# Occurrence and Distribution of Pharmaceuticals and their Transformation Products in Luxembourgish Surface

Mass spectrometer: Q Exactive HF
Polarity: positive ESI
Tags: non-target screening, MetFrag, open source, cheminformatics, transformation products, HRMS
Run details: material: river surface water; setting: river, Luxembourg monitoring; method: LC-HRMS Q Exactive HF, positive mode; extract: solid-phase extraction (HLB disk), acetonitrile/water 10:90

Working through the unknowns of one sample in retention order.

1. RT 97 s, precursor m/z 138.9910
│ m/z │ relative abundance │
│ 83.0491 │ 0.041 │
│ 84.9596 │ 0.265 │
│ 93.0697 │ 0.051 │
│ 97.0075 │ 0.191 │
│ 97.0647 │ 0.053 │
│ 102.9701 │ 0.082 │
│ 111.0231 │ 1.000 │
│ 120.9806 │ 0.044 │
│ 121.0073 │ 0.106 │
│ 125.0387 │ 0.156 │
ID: Precursor loses 3 H2O to 84.9596.

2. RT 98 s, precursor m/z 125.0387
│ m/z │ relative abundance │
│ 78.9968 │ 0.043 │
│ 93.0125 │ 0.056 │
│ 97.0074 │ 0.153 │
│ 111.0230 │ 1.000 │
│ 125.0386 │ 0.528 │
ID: Likely aluminium adduct ion: AlC2H10O4+. Estimated probability 0.86.

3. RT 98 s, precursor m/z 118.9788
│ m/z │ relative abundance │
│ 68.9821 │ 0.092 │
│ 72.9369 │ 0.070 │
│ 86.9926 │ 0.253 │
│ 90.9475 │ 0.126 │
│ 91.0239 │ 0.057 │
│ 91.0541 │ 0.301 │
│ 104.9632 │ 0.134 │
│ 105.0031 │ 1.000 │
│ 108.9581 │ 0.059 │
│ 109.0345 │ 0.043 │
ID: Likely iron adduct ion: FeC2H7O2+. This scan alone may not settle the call. Estimated probability 0.95.

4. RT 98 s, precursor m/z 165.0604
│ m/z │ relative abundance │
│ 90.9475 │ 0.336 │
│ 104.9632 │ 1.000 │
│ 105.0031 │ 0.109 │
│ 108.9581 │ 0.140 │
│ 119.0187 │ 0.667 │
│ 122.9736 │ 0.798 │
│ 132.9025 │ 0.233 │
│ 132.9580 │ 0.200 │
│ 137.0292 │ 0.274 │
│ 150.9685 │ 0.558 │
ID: Likely magnesium adduct ion: MgC4H13O5+. This scan alone may not settle the call. Estimated probability 0.92.

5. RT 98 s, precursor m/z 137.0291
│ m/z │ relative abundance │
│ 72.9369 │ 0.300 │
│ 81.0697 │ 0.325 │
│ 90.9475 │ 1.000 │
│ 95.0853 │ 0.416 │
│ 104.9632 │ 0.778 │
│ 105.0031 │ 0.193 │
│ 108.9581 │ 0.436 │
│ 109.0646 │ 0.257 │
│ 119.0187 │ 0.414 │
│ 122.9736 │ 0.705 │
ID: Precursor loses H2O to 119.0187, CH4O to 105.0031.

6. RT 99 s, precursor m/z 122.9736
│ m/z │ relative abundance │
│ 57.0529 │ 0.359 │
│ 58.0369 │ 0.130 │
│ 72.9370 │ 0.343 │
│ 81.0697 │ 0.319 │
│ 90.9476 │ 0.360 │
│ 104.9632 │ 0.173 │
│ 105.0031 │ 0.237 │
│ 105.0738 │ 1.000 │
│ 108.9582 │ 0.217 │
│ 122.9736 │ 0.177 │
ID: Precursor loses H2O to 104.9632, CH4O to 90.9476.

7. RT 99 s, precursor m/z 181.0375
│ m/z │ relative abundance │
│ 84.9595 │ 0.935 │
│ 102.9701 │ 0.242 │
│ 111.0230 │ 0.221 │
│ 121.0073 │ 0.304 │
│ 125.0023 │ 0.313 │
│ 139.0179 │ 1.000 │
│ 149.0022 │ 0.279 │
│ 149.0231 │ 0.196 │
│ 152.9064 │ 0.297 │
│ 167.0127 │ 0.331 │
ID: Likely calcium adduct ion: CaC4H13O5+. Estimated probability 0.77.

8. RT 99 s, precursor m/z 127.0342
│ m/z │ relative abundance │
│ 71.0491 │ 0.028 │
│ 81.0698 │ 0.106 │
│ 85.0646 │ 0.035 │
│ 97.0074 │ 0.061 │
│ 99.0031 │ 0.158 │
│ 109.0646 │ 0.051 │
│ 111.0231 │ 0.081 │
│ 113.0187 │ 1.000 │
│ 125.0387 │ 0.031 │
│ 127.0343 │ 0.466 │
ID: Precursor loses C2H4 to 99.0031.

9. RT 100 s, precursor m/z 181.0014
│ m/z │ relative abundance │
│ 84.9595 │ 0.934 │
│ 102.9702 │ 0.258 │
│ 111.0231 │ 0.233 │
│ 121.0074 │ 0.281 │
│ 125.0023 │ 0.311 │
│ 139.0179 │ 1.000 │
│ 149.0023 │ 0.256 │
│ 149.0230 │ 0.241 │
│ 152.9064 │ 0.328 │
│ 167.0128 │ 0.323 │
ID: Likely calcium adduct ion: CaC4H8NO3Na+. This scan alone may not settle the call. Estimated probability 0.75.

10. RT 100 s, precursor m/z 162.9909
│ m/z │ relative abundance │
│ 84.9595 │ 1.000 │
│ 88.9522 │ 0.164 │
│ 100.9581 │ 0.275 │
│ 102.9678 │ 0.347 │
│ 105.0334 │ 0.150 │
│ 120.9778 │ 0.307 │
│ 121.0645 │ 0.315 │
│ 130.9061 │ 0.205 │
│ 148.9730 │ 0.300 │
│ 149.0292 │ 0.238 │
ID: Likely magnesium adduct ion: MgC3H7O4S+. This scan alone may not settle the call. Estimated probability 0.74.

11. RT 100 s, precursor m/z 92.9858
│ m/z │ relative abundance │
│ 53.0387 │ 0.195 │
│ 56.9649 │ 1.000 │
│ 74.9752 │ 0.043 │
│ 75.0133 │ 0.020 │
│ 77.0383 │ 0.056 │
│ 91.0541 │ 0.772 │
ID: Precursor loses 2 H2O to 56.9649.

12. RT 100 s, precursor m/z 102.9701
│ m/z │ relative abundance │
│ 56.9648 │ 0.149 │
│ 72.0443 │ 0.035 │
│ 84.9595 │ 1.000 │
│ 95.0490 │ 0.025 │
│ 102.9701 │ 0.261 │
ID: Likely inorganic or metal-containing ion. This scan alone may not settle the call. Estimated probability 0.78.

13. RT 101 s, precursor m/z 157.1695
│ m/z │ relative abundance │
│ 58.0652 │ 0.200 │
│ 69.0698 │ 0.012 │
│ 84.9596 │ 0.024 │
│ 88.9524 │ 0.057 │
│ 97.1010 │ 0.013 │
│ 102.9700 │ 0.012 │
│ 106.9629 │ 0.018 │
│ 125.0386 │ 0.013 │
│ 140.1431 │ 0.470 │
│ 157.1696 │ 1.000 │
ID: Tentatively 4-Amino-2,2,6,6-tetramethylpyridine, CC1(C)CC(N)CC(C)(C)N1 (C9H20N2, [M+H]+). Estimated probability 0.58.
Peak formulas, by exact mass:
58.0652 C3H8N+ loss of C6H13N
140.1431 C9H18N+ loss of NH3
157.1696 precursor
Structure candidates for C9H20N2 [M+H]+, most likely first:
4-Amino-2,2,6,6-tetramethylpyridine, CC1(C)CC(N)CC(C)(C)N1 58%
not listed 42%

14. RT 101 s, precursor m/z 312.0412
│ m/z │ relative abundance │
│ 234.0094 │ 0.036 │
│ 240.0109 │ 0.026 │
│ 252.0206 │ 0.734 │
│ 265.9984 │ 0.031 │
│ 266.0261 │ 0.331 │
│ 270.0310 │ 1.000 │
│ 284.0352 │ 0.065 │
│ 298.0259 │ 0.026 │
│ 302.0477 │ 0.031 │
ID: Precursor loses C2H2O to 270.0310, C2H4O2 to 252.0206.

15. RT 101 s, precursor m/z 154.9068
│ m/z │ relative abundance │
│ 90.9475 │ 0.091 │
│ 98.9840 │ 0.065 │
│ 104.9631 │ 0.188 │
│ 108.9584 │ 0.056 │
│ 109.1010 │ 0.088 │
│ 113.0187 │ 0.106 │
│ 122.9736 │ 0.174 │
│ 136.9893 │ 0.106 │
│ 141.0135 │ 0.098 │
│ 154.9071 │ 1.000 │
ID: Unknown.

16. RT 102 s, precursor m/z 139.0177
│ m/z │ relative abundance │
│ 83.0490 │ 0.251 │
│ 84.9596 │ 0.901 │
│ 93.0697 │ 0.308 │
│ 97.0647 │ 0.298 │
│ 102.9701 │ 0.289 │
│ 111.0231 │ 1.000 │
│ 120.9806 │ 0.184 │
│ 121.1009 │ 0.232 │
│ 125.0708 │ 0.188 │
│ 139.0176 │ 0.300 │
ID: Precursor loses CO to 111.0231.

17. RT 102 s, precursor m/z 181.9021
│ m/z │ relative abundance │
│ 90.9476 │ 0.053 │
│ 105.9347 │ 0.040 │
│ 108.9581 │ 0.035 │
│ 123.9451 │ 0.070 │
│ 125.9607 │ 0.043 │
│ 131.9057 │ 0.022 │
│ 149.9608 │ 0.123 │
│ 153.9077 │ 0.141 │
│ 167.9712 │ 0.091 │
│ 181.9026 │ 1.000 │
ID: Likely inorganic or metal-containing ion. Estimated probability 0.65.

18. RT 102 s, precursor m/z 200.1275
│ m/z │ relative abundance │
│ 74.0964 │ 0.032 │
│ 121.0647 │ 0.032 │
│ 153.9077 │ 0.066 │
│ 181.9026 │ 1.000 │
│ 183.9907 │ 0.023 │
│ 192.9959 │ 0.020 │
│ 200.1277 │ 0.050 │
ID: Ion formula probably C10H18NO3+. Much of the strong signal is not assigned to this ion.

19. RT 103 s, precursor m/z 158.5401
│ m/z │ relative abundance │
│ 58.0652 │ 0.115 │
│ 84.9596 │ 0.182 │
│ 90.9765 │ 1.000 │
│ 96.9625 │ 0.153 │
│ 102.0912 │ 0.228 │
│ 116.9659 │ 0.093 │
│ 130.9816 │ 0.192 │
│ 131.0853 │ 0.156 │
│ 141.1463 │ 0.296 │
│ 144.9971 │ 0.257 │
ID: No annotation.

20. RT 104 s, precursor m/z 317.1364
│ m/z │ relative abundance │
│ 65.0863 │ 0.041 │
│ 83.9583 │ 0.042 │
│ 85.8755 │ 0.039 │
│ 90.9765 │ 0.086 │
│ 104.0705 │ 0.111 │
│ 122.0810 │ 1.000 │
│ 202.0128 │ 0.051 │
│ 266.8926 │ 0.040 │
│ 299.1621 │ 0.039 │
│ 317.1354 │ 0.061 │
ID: Small ions: 122.0810 C4H12NO3+, 104.0705 C4H10NO2+.

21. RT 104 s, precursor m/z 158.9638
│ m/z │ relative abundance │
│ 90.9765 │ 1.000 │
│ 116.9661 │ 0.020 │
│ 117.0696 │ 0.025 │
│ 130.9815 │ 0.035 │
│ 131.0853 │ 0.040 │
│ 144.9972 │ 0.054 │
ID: Likely inorganic or metal-containing ion. Estimated probability 0.80.

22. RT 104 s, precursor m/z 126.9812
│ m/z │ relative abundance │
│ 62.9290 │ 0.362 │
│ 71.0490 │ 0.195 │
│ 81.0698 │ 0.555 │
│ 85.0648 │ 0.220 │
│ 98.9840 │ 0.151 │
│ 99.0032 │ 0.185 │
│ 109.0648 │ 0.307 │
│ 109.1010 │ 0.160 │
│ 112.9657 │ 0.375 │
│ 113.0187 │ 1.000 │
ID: Likely copper adduct ion: CuC2H8O2+. Estimated probability 0.84.

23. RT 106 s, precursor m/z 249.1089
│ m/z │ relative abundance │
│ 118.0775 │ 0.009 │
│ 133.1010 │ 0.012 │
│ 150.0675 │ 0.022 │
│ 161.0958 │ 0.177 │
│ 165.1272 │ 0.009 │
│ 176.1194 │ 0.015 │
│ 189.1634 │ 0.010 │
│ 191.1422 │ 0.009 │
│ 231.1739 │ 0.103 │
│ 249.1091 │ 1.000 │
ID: Ion C12H18NaO4+, likely [M+Na]+ of C12H18O4; structure open. Another ion of the same compound would help confirm this. Estimated probability 0.76.
Peak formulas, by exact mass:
133.1010 C10H13+
150.0675 C9H10O2+•
161.0958 C11H13O+ loss of CH5NaO3
165.1272 C11H17O+ loss of CHNaO3
249.1091 precursor

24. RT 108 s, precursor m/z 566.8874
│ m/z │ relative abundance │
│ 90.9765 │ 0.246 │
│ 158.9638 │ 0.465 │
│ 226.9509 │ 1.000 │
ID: Likely inorganic or metal-containing ion. Estimated probability 0.80.

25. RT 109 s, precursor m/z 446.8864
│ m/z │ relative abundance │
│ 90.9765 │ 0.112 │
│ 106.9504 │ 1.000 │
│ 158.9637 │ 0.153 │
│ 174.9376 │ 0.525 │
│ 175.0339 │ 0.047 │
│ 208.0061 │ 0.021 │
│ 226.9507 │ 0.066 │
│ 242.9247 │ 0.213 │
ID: Likely inorganic or metal-containing ion. Estimated probability 0.80.

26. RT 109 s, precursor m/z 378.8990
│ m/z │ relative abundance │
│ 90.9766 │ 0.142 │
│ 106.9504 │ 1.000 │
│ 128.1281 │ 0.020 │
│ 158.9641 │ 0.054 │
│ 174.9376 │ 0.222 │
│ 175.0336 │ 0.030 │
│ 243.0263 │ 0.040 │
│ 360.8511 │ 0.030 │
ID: Likely inorganic or metal-containing ion. Estimated probability 0.80.

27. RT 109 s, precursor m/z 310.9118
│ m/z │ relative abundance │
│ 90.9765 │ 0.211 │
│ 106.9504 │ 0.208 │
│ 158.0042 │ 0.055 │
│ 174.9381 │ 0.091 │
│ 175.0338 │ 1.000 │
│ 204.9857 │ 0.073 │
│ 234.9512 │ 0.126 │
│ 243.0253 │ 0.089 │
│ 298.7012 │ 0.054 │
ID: Likely inorganic or metal-containing ion. Estimated probability 0.80.

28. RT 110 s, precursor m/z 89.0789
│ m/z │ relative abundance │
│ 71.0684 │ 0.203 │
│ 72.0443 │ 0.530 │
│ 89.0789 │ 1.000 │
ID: Ion formula probably C4H10NO+. The selected precursor is its M+1 isotope peak. Estimated probability 0.68.

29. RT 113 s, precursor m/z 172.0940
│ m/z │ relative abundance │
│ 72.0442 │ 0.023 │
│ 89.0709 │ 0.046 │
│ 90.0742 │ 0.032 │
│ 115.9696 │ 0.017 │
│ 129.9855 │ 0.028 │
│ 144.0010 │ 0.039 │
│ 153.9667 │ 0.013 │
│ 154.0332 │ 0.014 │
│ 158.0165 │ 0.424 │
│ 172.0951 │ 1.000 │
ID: Ion formula probably C6H15NNaO3+. Another ion of the same compound would help confirm this.

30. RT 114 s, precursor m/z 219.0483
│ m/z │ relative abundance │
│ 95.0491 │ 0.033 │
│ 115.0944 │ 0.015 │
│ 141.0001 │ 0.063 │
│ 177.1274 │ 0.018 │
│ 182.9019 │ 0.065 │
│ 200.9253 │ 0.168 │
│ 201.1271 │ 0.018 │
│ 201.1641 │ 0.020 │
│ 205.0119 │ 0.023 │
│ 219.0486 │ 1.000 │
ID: Small ions: 95.0491 C6H7O+.

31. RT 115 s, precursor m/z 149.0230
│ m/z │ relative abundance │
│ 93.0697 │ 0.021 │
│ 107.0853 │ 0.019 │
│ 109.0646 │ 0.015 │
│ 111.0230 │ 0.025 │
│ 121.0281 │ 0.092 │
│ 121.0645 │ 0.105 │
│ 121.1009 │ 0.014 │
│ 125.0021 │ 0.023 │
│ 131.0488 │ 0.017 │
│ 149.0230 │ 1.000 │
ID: Composition C8H5O3+; not identified further. This scan alone may not settle the call.

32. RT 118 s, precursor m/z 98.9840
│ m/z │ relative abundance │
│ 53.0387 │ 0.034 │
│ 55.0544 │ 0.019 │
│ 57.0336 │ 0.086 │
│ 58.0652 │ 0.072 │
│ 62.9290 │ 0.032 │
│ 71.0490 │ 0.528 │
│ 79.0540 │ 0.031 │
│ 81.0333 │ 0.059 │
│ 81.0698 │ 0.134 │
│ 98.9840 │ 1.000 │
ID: Unassigned.

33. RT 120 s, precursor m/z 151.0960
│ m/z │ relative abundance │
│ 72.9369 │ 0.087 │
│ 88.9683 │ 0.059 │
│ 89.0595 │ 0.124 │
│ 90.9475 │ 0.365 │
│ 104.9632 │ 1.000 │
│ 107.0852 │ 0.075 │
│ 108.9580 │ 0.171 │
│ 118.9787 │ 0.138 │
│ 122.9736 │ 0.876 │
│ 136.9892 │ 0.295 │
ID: Ion C6H15O4+, likely [M+H]+ of C6H14O4; structure open. Much of the strong signal is not assigned to this ion.

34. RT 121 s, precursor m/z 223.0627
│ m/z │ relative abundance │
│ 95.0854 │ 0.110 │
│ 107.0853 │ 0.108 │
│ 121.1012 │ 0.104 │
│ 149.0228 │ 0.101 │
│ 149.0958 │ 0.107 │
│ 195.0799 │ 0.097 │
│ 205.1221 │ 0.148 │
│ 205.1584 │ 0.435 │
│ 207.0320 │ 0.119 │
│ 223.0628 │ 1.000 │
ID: Small ions: 107.0853 C8H11+, 95.0854 C7H11+.
